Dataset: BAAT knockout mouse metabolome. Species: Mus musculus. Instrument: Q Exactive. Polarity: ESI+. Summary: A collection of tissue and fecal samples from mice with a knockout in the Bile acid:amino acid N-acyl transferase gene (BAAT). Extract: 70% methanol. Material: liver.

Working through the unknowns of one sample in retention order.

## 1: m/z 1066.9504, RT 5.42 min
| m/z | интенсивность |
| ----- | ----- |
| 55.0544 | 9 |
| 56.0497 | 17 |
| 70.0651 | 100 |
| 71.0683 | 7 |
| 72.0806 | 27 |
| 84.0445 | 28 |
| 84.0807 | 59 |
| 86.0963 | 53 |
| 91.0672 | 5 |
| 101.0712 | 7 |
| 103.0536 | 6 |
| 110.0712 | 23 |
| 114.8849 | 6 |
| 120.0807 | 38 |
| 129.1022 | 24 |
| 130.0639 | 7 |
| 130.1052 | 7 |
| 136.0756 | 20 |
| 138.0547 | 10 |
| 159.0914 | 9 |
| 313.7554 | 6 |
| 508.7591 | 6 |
Fragments with one fitting formula: 159.0914 C10H11N2+, 138.0547 C7H8NO2+, 110.0712 C5H8N3+, 103.0536 C8H7+, 101.0712 C4H9N2O+, 86.0963 C5H12N+, 84.0807 C5H10N+, 84.0445 C4H6NO+, 72.0806 C4H10N+, 70.0651 C4H8N+, 56.0497 C3H6N+, 55.0544 C4H7+. Often a marker: 110.0712 (histidine immonium), 86.0963 (leucine or isoleucine immonium), 84.0807 (lysine or pipecolate immonium); isomers are possible.

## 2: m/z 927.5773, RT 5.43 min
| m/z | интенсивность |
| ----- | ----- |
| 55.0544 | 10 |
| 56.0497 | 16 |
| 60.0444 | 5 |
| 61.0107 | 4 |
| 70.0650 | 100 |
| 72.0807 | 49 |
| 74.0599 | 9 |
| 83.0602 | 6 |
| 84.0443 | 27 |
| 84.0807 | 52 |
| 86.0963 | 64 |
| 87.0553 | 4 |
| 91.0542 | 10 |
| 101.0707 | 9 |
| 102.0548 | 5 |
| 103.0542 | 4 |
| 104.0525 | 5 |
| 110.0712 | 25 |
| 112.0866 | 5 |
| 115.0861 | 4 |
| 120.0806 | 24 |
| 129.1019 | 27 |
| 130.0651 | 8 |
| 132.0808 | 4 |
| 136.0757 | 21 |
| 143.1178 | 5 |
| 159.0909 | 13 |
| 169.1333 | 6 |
Fragments with one fitting formula: 169.1333 C9H17N2O+, 159.0909 C10H11N2+, 130.0651 C9H8N+, 112.0866 C5H10N3+, 110.0712 C5H8N3+, 102.0548 C4H8NO2+, 101.0707 C4H9N2O+, 91.0542 C7H7+, 86.0963 C5H12N+, 84.0807 C5H10N+, 84.0443 C4H6NO+, 83.0602 C4H7N2+, 74.0599 C3H8NO+, 72.0807 C4H10N+, 70.0650 C4H8N+, 56.0497 C3H6N+, 55.0544 C4H7+. Often a marker: 110.0712 (histidine immonium), 86.0963 (leucine or isoleucine immonium), 84.0807 (lysine or pipecolate immonium); isomers are possible.

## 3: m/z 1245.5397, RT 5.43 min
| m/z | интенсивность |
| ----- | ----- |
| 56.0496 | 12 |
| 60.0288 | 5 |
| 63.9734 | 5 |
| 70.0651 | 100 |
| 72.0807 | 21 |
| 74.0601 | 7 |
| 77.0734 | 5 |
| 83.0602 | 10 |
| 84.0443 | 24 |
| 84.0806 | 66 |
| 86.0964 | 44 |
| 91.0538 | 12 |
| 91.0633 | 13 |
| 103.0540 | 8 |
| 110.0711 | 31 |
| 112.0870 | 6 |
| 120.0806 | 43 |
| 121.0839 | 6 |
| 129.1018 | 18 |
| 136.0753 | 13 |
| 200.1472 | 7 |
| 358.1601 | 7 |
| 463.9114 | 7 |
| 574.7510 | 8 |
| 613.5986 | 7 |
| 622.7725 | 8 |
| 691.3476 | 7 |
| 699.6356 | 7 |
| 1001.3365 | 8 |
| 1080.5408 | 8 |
Fragments with one fitting formula: 112.0870 C5H10N3+, 110.0711 C5H8N3+, 103.0540 C8H7+, 91.0538 C7H7+, 86.0964 C5H12N+, 84.0806 C5H10N+, 84.0443 C4H6NO+, 83.0602 C4H7N2+, 74.0601 C3H8NO+, 72.0807 C4H10N+, 70.0651 C4H8N+, 56.0496 C3H6N+. Often a marker: 110.0711 (histidine immonium), 86.0964 (leucine or isoleucine immonium), 84.0806 (lysine or pipecolate immonium); isomers are possible.

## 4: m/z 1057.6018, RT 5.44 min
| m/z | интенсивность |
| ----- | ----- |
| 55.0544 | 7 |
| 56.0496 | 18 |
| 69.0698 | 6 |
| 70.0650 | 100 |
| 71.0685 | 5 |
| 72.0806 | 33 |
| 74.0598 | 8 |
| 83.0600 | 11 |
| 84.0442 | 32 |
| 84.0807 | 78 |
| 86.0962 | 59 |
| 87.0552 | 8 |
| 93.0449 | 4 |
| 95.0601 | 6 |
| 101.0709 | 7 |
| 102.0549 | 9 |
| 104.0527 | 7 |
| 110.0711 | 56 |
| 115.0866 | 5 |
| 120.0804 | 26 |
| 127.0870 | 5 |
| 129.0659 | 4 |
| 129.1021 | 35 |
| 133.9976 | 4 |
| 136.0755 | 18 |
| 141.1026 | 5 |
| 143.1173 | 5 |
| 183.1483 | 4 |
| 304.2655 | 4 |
Fragments with one fitting formula: 141.1026 C7H13N2O+, 127.0870 C6H11N2O+, 115.0866 C5H11N2O+, 110.0711 C5H8N3+, 102.0549 C4H8NO2+, 101.0709 C4H9N2O+, 95.0601 C5H7N2+, 87.0552 C3H7N2O+, 86.0962 C5H12N+, 84.0807 C5H10N+, 84.0442 C4H6NO+, 83.0600 C4H7N2+, 74.0598 C3H8NO+, 72.0806 C4H10N+, 70.0650 C4H8N+, 69.0698 C5H9+, 56.0496 C3H6N+, 55.0544 C4H7+. Often a marker: 110.0711 (histidine immonium), 86.0962 (leucine or isoleucine immonium), 84.0807 (lysine or pipecolate immonium); isomers are possible.

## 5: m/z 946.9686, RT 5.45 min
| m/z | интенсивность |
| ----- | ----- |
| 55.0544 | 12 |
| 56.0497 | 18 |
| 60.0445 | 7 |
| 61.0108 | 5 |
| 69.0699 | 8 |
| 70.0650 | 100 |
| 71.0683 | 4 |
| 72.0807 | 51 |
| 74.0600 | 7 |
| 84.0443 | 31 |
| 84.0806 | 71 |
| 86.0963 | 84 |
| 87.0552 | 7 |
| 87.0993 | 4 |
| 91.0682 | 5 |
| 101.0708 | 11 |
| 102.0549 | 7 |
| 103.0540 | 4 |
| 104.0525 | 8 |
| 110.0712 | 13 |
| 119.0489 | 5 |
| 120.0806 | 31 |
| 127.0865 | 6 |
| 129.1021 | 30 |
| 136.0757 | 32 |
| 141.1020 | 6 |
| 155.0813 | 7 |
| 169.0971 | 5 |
Fragments with one fitting formula: 155.0813 C7H11N2O2+, 141.1020 C7H13N2O+, 127.0865 C6H11N2O+, 110.0712 C5H8N3+, 102.0549 C4H8NO2+, 101.0708 C4H9N2O+, 87.0552 C3H7N2O+, 86.0963 C5H12N+, 84.0806 C5H10N+, 84.0443 C4H6NO+, 74.0600 C3H8NO+, 72.0807 C4H10N+, 70.0650 C4H8N+, 69.0699 C5H9+, 60.0445 C2H6NO+, 56.0497 C3H6N+, 55.0544 C4H7+. Often a marker: 86.0963 (leucine or isoleucine immonium), 84.0806 (lysine or pipecolate immonium), 84.0443 (glutamate or glutamine fragment); isomers are possible.

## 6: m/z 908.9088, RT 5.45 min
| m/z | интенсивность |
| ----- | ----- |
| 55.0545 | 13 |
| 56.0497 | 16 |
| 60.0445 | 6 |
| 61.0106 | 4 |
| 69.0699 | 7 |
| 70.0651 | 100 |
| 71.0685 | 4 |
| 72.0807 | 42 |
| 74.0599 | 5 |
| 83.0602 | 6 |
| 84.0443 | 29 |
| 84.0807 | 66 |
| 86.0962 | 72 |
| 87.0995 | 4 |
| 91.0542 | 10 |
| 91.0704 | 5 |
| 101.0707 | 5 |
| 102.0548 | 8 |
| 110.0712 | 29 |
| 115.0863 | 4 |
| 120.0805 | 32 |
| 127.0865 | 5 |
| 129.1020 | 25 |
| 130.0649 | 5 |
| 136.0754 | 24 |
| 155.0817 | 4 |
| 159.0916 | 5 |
Fragments with one fitting formula: 159.0916 C10H11N2+, 110.0712 C5H8N3+, 102.0548 C4H8NO2+, 101.0707 C4H9N2O+, 91.0542 C7H7+, 86.0962 C5H12N+, 84.0807 C5H10N+, 84.0443 C4H6NO+, 83.0602 C4H7N2+, 72.0807 C4H10N+, 70.0651 C4H8N+, 69.0699 C5H9+, 60.0445 C2H6NO+, 56.0497 C3H6N+, 55.0545 C4H7+. Often a marker: 110.0712 (histidine immonium), 86.0962 (leucine or isoleucine immonium), 84.0807 (lysine or pipecolate immonium); isomers are possible.

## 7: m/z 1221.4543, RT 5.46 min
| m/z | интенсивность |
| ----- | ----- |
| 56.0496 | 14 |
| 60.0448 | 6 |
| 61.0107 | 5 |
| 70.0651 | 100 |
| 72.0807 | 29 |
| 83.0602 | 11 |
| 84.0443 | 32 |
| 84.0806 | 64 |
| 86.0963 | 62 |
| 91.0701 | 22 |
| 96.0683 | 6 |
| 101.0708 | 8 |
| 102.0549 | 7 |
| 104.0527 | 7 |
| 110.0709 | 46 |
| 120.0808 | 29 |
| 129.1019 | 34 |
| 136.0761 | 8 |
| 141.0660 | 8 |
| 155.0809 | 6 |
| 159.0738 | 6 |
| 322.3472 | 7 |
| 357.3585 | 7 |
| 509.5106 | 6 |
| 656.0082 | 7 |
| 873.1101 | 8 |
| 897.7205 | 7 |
Fragments with one fitting formula: 141.0660 C6H9N2O2+, 110.0709 C5H8N3+, 102.0549 C4H8NO2+, 101.0708 C4H9N2O+, 86.0963 C5H12N+, 84.0806 C5H10N+, 84.0443 C4H6NO+, 83.0602 C4H7N2+, 72.0807 C4H10N+, 70.0651 C4H8N+, 60.0448 C2H6NO+, 56.0496 C3H6N+. Often a marker: 110.0709 (histidine immonium), 86.0963 (leucine or isoleucine immonium), 84.0806 (lysine or pipecolate immonium); isomers are possible.

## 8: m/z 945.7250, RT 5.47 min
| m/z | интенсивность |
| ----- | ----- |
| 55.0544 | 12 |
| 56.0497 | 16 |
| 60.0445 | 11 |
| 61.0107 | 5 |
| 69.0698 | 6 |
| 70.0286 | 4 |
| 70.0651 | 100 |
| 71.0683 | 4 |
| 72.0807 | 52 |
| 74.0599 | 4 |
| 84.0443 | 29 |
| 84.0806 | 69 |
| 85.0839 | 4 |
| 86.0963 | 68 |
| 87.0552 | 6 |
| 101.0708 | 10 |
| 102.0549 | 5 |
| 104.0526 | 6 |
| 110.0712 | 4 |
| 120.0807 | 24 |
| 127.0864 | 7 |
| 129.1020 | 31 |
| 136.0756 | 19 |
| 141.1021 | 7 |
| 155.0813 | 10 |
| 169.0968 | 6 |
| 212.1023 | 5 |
Fragments with one fitting formula: 169.0968 C8H13N2O2+, 155.0813 C7H11N2O2+, 141.1021 C7H13N2O+, 127.0864 C6H11N2O+, 101.0708 C4H9N2O+, 87.0552 C3H7N2O+, 86.0963 C5H12N+, 84.0806 C5H10N+, 84.0443 C4H6NO+, 72.0807 C4H10N+, 70.0651 C4H8N+, 69.0698 C5H9+, 60.0445 C2H6NO+, 56.0497 C3H6N+, 55.0544 C4H7+. Often a marker: 86.0963 (leucine or isoleucine immonium), 84.0806 (lysine or pipecolate immonium), 84.0443 (glutamate or glutamine fragment); isomers are possible.

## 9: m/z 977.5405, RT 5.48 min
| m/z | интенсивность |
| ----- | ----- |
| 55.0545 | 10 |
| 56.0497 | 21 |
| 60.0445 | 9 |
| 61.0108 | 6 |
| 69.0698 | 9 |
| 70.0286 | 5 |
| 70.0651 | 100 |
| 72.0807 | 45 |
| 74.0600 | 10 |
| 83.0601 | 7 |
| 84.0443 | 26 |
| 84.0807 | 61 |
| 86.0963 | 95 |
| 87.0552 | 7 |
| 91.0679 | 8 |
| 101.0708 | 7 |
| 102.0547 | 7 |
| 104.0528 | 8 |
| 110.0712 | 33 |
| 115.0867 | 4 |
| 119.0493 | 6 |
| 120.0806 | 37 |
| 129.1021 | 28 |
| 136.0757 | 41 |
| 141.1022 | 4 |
Fragments with one fitting formula: 110.0712 C5H8N3+, 102.0547 C4H8NO2+, 101.0708 C4H9N2O+, 87.0552 C3H7N2O+, 86.0963 C5H12N+, 84.0807 C5H10N+, 84.0443 C4H6NO+, 83.0601 C4H7N2+, 74.0600 C3H8NO+, 72.0807 C4H10N+, 70.0651 C4H8N+, 69.0698 C5H9+, 60.0445 C2H6NO+, 56.0497 C3H6N+, 55.0545 C4H7+. Often a marker: 110.0712 (histidine immonium), 86.0963 (leucine or isoleucine immonium), 84.0807 (lysine or pipecolate immonium); isomers are possible.

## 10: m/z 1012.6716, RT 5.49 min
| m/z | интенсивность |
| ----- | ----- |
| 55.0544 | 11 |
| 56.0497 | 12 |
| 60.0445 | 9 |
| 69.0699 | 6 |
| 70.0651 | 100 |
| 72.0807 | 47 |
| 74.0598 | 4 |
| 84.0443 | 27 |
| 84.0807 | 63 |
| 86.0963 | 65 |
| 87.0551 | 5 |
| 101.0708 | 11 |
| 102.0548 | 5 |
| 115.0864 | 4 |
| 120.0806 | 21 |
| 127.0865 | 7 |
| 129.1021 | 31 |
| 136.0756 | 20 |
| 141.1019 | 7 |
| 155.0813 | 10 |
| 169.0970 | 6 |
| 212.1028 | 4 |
Best ion formula, uncertain: C54H98N3O10S2+. Another ion of the same compound would help confirm this. Confidence 0.67.
Assigned peaks: 55.0544: C4H7+; 56.0497: C3H6N+; 60.0445: C2H6NO+; 69.0699: C5H9+; 70.0651: C4H8N+; 72.0807: C4H10N+; 74.0598: C3H8NO+; 84.0443: C4H6NO+; 84.0807: C5H10N+; 86.0963: C5H12N+; 87.0551: C3H7N2O+; 101.0708: C4H9N2O+; 102.0548: C4H8NO2+; 115.0864: C5H11N2O+; 127.0865: C6H11N2O+; 141.1019: C7H13N2O+; 155.0813: C7H11N2O2+; 169.0970: C8H13N2O2+; 212.1028: C9H14N3O3+

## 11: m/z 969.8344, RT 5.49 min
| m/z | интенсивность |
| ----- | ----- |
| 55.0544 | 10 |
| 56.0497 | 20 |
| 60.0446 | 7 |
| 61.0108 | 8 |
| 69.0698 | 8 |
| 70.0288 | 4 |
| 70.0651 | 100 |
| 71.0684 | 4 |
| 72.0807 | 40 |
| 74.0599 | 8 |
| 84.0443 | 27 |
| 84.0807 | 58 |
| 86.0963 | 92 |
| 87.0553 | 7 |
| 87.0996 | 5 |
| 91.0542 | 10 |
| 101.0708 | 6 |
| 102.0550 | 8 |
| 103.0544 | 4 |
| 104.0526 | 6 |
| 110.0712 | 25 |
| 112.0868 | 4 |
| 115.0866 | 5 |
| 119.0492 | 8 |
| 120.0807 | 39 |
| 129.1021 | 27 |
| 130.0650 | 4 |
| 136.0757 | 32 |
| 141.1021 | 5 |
Fragments with one fitting formula: 110.0712 C5H8N3+, 102.0550 C4H8NO2+, 101.0708 C4H9N2O+, 91.0542 C7H7+, 87.0553 C3H7N2O+, 86.0963 C5H12N+, 84.0807 C5H10N+, 84.0443 C4H6NO+, 74.0599 C3H8NO+, 72.0807 C4H10N+, 70.0651 C4H8N+, 69.0698 C5H9+, 60.0446 C2H6NO+, 56.0497 C3H6N+, 55.0544 C4H7+. Often a marker: 110.0712 (histidine immonium), 86.0963 (leucine or isoleucine immonium), 84.0807 (lysine or pipecolate immonium); isomers are possible.

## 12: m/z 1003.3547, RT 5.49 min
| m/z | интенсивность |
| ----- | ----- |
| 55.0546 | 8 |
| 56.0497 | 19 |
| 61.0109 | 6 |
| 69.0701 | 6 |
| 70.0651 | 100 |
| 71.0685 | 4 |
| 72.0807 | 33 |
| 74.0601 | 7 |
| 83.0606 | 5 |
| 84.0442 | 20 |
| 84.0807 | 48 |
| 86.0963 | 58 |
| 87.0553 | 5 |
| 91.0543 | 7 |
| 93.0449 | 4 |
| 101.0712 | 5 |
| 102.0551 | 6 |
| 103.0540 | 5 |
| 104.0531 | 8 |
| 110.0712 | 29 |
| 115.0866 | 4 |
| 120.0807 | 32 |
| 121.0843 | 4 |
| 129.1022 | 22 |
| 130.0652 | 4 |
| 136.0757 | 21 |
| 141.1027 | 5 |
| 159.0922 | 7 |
Fragments with one fitting formula: 110.0712 C5H8N3+, 102.0551 C4H8NO2+, 101.0712 C4H9N2O+, 91.0543 C7H7+, 87.0553 C3H7N2O+, 86.0963 C5H12N+, 84.0807 C5H10N+, 84.0442 C4H6NO+, 83.0606 C4H7N2+, 74.0601 C3H8NO+, 72.0807 C4H10N+, 70.0651 C4H8N+, 69.0701 C5H9+, 56.0497 C3H6N+, 55.0546 C4H7+. Often a marker: 110.0712 (histidine immonium), 86.0963 (leucine or isoleucine immonium), 84.0807 (lysine or pipecolate immonium); isomers are possible.

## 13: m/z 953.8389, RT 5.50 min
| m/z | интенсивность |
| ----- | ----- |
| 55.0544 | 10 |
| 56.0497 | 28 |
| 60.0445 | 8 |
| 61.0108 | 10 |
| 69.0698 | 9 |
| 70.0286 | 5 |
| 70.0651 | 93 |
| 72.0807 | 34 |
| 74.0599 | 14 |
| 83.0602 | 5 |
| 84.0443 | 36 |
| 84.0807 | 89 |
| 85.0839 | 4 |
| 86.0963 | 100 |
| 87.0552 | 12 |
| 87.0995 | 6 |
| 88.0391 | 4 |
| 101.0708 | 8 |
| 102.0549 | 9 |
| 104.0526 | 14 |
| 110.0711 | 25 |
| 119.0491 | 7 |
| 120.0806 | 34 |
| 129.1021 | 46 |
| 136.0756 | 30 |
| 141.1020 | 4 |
Fragments with one fitting formula: 110.0711 C5H8N3+, 102.0549 C4H8NO2+, 101.0708 C4H9N2O+, 87.0552 C3H7N2O+, 86.0963 C5H12N+, 84.0807 C5H10N+, 84.0443 C4H6NO+, 83.0602 C4H7N2+, 74.0599 C3H8NO+, 72.0807 C4H10N+, 70.0651 C4H8N+, 70.0286 C3H4NO+, 69.0698 C5H9+, 60.0445 C2H6NO+, 56.0497 C3H6N+, 55.0544 C4H7+. Often a marker: 110.0711 (histidine immonium), 86.0963 (leucine or isoleucine immonium), 84.0807 (lysine or pipecolate immonium); isomers are possible.

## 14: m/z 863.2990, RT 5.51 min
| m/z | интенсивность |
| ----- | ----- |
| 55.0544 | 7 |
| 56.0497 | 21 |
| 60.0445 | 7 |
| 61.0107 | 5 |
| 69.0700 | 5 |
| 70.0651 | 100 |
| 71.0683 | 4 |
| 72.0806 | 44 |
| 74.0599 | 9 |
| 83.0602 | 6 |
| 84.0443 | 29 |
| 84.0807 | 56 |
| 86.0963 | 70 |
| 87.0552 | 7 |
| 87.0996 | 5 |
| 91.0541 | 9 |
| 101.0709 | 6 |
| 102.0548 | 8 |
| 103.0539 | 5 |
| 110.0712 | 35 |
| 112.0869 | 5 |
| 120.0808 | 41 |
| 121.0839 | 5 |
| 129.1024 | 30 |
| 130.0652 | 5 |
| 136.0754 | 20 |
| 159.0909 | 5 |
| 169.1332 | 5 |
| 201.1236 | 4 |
Fragments with one fitting formula: 159.0909 C10H11N2+, 110.0712 C5H8N3+, 103.0539 C8H7+, 102.0548 C4H8NO2+, 101.0709 C4H9N2O+, 91.0541 C7H7+, 87.0552 C3H7N2O+, 86.0963 C5H12N+, 84.0807 C5H10N+, 84.0443 C4H6NO+, 83.0602 C4H7N2+, 74.0599 C3H8NO+, 72.0806 C4H10N+, 70.0651 C4H8N+, 69.0700 C5H9+, 60.0445 C2H6NO+, 56.0497 C3H6N+, 55.0544 C4H7+. Often a marker: 110.0712 (histidine immonium), 86.0963 (leucine or isoleucine immonium), 84.0807 (lysine or pipecolate immonium); isomers are possible.

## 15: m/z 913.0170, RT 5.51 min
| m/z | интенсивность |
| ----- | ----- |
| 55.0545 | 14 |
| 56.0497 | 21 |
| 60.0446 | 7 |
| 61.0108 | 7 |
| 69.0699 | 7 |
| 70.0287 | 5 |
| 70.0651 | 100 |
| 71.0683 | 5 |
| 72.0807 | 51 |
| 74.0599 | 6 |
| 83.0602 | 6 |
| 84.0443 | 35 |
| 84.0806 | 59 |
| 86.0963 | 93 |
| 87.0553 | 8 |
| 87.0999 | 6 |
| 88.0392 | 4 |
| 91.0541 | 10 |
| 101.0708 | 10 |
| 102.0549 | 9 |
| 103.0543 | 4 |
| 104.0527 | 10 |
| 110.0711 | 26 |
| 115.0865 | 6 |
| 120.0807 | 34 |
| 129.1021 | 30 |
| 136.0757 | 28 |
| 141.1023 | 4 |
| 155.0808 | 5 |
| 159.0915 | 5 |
Fragments with one fitting formula: 115.0865 C5H11N2O+, 110.0711 C5H8N3+, 102.0549 C4H8NO2+, 101.0708 C4H9N2O+, 91.0541 C7H7+, 87.0553 C3H7N2O+, 86.0963 C5H12N+, 84.0806 C5H10N+, 84.0443 C4H6NO+, 83.0602 C4H7N2+, 74.0599 C3H8NO+, 72.0807 C4H10N+, 70.0651 C4H8N+, 70.0287 C3H4NO+, 69.0699 C5H9+, 60.0446 C2H6NO+, 56.0497 C3H6N+, 55.0545 C4H7+. Often a marker: 110.0711 (histidine immonium), 86.0963 (leucine or isoleucine immonium), 84.0806 (lysine or pipecolate immonium); isomers are possible.

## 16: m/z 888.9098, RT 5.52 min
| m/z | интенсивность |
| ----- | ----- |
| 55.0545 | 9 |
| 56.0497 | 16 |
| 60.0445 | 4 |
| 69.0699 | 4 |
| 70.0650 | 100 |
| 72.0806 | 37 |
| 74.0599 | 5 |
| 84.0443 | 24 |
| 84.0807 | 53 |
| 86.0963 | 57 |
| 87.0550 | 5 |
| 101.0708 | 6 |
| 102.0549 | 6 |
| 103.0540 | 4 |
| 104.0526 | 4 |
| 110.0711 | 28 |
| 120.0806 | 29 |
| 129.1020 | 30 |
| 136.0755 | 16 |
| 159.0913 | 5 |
Fragments with one fitting formula: 110.0711 C5H8N3+, 102.0549 C4H8NO2+, 101.0708 C4H9N2O+, 87.0550 C3H7N2O+, 86.0963 C5H12N+, 84.0807 C5H10N+, 84.0443 C4H6NO+, 74.0599 C3H8NO+, 72.0806 C4H10N+, 70.0650 C4H8N+, 56.0497 C3H6N+, 55.0545 C4H7+. Often a marker: 110.0711 (histidine immonium), 86.0963 (leucine or isoleucine immonium), 84.0807 (lysine or pipecolate immonium); isomers are possible.
